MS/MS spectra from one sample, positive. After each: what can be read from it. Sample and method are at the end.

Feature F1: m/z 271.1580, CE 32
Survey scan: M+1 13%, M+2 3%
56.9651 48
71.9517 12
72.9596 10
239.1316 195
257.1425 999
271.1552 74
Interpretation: Likely calcium adduct ion: CaC13H27O3+. It comes off at 15.1 min.

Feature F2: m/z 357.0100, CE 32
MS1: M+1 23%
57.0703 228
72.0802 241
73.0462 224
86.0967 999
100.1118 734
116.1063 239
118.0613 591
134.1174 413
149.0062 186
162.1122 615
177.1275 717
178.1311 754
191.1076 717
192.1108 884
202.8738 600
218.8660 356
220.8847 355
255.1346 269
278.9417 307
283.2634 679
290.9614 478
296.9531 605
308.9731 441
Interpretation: Reads as inorganic or metal-containing ion. This scan alone may not settle the call. It comes off at 15.2 min.

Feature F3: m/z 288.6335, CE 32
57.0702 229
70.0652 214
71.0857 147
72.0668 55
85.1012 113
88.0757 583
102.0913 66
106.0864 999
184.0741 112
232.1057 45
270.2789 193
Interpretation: Reads as multiply charged ion. Another ion of the same compound would help confirm this. The spectrum may be mixed. It comes off at 15.4 min.

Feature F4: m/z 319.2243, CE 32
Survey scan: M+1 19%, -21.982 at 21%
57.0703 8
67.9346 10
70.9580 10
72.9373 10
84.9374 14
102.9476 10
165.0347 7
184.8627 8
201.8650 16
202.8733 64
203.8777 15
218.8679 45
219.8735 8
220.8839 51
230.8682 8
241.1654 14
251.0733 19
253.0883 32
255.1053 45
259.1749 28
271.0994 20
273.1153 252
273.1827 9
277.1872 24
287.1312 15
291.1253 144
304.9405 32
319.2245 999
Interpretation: Best ion formula, uncertain: C18H32NaO3+. Another ion of the same compound would help confirm this. It comes off at 15.2 min.

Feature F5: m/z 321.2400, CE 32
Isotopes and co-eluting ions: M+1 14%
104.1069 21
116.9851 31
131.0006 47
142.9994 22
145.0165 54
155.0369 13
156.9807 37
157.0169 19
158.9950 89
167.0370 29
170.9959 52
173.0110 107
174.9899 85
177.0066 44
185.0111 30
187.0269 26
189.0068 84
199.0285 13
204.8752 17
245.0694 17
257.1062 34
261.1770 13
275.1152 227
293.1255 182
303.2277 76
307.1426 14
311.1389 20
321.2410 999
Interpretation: Best ion formula, uncertain: C18H34NaO3+. Another ion of the same compound would help confirm this. It comes off at 15.2 min.

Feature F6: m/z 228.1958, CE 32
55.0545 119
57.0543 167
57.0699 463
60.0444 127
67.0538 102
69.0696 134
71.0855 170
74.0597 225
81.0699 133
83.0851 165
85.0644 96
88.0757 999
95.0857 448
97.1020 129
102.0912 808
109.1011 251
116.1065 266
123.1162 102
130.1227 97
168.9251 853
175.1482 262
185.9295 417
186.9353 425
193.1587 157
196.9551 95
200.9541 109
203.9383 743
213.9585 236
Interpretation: Best ion formula, uncertain: C13H26NO2+. The spectrum may be mixed. It comes off at 15.2 min.
Annotated peaks: 193.1587 = C13H21O+ (H2O + NH3 lost); 175.1482 = C13H19+ (2 H2O + NH3 lost); 130.1227 = C7H16NO+ (C6H10O lost); 123.1162 = C9H15+ (C4H11NO2 lost); 116.1065 = C6H14NO+ (C7H12O lost); 109.1011 = C8H13+ (C5H13NO2 lost); 102.0912 = C5H12NO+ (C8H14O lost); 97.1020 = C7H13+ (C6H13NO2 lost); 95.0857 = C7H11+ (C6H15NO2 lost); 88.0757 = C4H10NO+ (C9H16O lost); 85.0644 = C5H9O+ (C8H17NO lost); 83.0851 = C6H11+ (C7H15NO2 lost); 81.0699 = C6H9+ (C7H17NO2 lost); 74.0597 = C3H8NO+ (C10H18O lost); 71.0855 = C5H11+ (C8H15NO2 lost); 69.0696 = C5H9+ (C8H17NO2 lost); 67.0538 = C5H7+ (C8H19NO2 lost); 60.0444 = C2H6NO+ (C11H20O lost); 57.0699 = C4H9+ (C9H17NO2 lost); 55.0545 = C4H7+ (C9H19NO2 lost)

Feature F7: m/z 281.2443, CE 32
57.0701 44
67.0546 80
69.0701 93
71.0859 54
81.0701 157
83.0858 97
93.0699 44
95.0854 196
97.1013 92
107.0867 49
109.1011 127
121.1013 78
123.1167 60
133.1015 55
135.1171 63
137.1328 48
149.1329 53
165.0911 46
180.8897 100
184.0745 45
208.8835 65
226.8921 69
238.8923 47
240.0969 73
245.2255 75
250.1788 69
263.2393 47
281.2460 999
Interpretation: Low-mass fragments fit 81.0701 C6H9+, 71.0859 C5H11+, 69.0701 C5H9+, 67.0546 C5H7+, 57.0701 C4H9+. The spectrum may be mixed. It comes off at 15.4 min.

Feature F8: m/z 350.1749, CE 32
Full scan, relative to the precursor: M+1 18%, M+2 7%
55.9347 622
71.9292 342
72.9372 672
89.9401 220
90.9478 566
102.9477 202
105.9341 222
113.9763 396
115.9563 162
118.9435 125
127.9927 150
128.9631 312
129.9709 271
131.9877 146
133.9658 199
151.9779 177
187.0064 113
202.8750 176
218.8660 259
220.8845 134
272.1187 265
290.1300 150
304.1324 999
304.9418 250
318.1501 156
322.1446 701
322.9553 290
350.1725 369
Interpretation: Likely iron adduct ion: FeC15H34O5+. It comes off at 15.1 min.

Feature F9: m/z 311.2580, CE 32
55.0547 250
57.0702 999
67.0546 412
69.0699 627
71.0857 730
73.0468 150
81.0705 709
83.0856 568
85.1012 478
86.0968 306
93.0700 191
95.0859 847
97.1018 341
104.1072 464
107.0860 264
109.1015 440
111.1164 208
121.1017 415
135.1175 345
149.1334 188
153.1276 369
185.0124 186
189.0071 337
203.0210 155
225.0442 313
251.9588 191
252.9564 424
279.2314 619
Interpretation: Neutral losses: CH4O to 279.2314. Low-mass fragments fit 153.1276 C10H17O+, 135.1175 C10H15+, 121.1017 C9H13+, 111.1164 C8H15+, 109.1015 C8H13+, 107.0860 C8H11+, 104.1072 C5H14NO+, 97.1018 C7H13+, 95.0859 C7H11+, 93.0700 C7H9+, 86.0968 C5H12N+, 85.1012 C6H13+, 83.0856 C6H11+, 81.0705 C6H9+, 71.0857 C5H11+, 69.0699 C5H9+, 67.0546 C5H7+, 57.0702 C4H9+, 55.0547 C4H7+. The spectrum may be mixed. It comes off at 15.2 min.

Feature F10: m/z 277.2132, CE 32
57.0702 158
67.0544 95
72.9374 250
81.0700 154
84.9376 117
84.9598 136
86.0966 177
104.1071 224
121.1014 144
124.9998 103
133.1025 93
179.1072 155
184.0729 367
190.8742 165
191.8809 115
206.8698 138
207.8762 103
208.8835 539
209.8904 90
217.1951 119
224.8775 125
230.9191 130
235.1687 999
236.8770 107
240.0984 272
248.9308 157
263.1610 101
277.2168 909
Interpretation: Low-mass fragments fit 104.1071 C5H14NO+, 86.0966 C5H12N+, 81.0700 C6H9+, 67.0544 C5H7+, 57.0702 C4H9+. The spectrum may be mixed. It comes off at 15.2 min.

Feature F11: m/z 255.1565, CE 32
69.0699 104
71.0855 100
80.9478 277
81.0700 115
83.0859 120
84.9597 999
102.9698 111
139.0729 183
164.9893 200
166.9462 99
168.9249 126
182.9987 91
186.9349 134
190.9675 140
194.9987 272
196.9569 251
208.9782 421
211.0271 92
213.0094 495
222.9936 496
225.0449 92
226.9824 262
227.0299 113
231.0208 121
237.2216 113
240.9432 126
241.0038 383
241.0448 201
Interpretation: Low-mass fragments fit 83.0859 C6H11+, 71.0855 C5H11+, 69.0699 C5H9+. The spectrum may be mixed. It comes off at 15.2 min.

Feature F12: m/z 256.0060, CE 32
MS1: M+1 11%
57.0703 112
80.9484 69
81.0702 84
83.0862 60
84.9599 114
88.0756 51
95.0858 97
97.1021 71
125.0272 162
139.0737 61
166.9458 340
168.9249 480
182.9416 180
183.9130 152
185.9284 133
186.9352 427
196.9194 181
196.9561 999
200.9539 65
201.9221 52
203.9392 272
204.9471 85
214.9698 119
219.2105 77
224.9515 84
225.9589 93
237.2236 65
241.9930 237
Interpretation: Reads as inorganic or metal-containing ion. It comes off at 15.2 min.

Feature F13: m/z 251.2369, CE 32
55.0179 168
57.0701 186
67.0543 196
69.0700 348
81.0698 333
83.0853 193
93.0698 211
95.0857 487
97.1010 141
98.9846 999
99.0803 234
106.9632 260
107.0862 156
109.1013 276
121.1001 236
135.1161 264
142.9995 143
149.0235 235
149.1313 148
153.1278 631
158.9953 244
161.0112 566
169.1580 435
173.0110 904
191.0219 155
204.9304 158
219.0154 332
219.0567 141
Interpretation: Low-mass fragments fit 153.1278 C10H17O+, 109.1013 C8H13+, 107.0862 C8H11+, 99.0803 C6H11O+, 97.1010 C7H13+, 95.0857 C7H11+, 93.0698 C7H9+, 83.0853 C6H11+, 81.0698 C6H9+, 69.0700 C5H9+, 67.0543 C5H7+, 57.0701 C4H9+, 55.0179 C3H3O+. The spectrum may be mixed. It comes off at 15.1 min.

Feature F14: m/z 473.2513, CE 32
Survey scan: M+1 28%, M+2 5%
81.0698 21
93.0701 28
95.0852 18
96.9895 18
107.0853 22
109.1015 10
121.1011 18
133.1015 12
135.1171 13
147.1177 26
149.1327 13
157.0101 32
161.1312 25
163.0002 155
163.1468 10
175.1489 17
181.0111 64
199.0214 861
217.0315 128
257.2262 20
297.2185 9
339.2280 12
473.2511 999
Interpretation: [M+Na]+ of C25H38O7; a weak lead is CC12C=CCC1C1CCC3CC(OC4OC(C(=O)O)C(O)C(O)C4O)CCC3(C)C1CC2 or something close to it. It comes off at 15.2 min.
Annotated peaks: 473.2511 = C25H38NaO7+ (precursor); 217.0315 = C6H10NaO7+; 199.0214 = C6H8NaO6+; 181.0111 = C6H6NaO5+; 163.0002 = C6H4NaO4+
Candidates for C25H38O7 [M+Na]+, with the chance of each: CC12C=CCC1C1CCC3CC(OC4OC(C(=O)O)C(O)C(O)C4O)CCC3(C)C1CC2 50%; not listed 50%

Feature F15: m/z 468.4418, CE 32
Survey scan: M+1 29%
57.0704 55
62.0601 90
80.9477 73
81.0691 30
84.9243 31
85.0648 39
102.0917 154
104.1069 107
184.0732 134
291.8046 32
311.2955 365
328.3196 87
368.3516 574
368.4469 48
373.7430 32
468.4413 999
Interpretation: [M+H]+ of C29H57NO3; a weak lead is CCCCCCCCCCCCCCCCCC(=O)OCCN1C(C)(C)CC(O)CC1(C)C or something close to it. It comes off at 15.2 min.
Annotated peaks: 468.4413 = C29H58NO3+ (precursor); 368.3516 = C23H46NO2+ (C6H12O lost); 311.2955 = C20H39O2+ (C9H19NO lost); 104.1069 = C5H14NO+; 102.0917 = C5H12NO+; 85.0648 = C5H9O+; 81.0691 = C6H9+; 62.0601 = C2H8NO+; 57.0704 = C4H9+
Candidates for C29H57NO3 [M+H]+, with the chance of each: CCCCCCCCCCCCCCCCCC(=O)OCCN1C(C)(C)CC(O)CC1(C)C 70%; not listed 30%

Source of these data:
Source: Homo sapiens
Instrument: Thermo Q Exactive HF-X Orbitrap
Run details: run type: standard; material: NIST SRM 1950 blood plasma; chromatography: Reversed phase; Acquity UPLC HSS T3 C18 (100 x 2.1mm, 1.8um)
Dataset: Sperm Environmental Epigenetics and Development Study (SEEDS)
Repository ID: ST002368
